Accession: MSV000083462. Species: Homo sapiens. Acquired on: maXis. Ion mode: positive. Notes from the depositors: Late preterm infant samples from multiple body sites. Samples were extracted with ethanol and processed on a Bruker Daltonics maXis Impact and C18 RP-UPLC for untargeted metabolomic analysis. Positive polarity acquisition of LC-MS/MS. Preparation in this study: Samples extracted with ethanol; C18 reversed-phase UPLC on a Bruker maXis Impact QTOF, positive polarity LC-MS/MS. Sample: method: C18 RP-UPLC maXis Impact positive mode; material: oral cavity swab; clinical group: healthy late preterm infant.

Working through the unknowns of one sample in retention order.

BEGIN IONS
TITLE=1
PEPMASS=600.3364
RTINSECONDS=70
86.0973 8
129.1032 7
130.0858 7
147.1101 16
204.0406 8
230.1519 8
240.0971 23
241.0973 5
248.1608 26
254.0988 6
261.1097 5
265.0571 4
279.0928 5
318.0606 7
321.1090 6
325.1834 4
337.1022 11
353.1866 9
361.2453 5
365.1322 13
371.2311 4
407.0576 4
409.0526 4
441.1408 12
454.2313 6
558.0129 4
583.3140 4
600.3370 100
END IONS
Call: Losses from the precursor: NH3 to 583.3140. Low-mass fragments fit 86.0973 C5H12N+. Often a marker: 86.0973 (leucine or isoleucine immonium); isomers are possible. Formula: undetermined. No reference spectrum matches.

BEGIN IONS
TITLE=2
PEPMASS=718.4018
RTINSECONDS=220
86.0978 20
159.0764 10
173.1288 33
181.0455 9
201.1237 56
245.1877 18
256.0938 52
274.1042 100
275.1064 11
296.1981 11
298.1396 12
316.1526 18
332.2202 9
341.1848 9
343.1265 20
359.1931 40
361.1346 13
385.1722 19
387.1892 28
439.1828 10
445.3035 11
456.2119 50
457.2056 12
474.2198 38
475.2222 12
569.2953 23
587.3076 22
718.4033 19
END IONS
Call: Low-mass fragments fit 86.0978 C5H12N+. Often a marker: 86.0978 (leucine or isoleucine immonium); isomers are possible. Formula: undetermined. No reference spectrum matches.

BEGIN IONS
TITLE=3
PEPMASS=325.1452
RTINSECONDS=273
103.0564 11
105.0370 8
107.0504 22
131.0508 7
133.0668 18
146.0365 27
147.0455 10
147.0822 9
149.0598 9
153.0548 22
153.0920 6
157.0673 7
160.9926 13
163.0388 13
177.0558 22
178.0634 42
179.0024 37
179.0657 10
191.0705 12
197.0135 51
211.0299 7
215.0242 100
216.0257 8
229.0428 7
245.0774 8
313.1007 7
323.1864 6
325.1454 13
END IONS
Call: Likely metal adduct ion.

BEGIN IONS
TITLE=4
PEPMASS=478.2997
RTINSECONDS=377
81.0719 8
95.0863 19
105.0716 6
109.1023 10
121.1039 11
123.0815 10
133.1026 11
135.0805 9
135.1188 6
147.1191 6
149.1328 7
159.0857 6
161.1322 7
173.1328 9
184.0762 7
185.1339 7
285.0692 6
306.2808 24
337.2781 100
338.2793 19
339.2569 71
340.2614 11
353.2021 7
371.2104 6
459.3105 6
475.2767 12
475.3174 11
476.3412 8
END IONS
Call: Losses from the precursor: C2H8NO4P to 337.2781. Low-mass fragments fit 135.1188 C10H15+, 109.1023 C8H13+, 95.0863 C7H11+, 81.0719 C6H9+. Tentative formulas, best first: C23H44NO9+, score 0.27. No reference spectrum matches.

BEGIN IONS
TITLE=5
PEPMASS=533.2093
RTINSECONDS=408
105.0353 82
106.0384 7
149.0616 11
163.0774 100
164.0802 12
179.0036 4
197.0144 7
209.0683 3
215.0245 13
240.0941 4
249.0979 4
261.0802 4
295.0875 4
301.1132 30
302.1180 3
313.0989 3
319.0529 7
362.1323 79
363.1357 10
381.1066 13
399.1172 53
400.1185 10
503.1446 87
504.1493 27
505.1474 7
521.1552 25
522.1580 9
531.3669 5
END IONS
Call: Ion formula probably C26H26FN8O4+. This spectrum alone may not be enough to confirm it.
Structure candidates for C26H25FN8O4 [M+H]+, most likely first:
  C#CCN(Cc1cc2c(=O)[nH]c(C)nc2cc1C)c1ccc(C(=O)NC(CCc2nn[nH]n2)C(=O)O)c(F)c1 (0.36)
  something else (0.64)

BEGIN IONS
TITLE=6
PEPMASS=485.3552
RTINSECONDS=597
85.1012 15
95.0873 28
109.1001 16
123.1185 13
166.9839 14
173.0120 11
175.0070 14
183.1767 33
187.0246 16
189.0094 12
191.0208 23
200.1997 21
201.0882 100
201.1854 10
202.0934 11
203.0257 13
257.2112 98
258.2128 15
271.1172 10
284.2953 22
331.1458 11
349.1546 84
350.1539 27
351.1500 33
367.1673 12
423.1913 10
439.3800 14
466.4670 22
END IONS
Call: Low-mass fragments fit 123.1185 C9H15+, 95.0873 C7H11+, 85.1012 C6H13+. Formula: undetermined. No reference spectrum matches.

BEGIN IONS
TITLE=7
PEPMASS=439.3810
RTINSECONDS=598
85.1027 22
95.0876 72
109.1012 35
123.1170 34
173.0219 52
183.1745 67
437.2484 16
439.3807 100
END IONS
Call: Low-mass fragments fit 95.0876 C7H11+, 85.1027 C6H13+. Formula: undetermined. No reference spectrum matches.
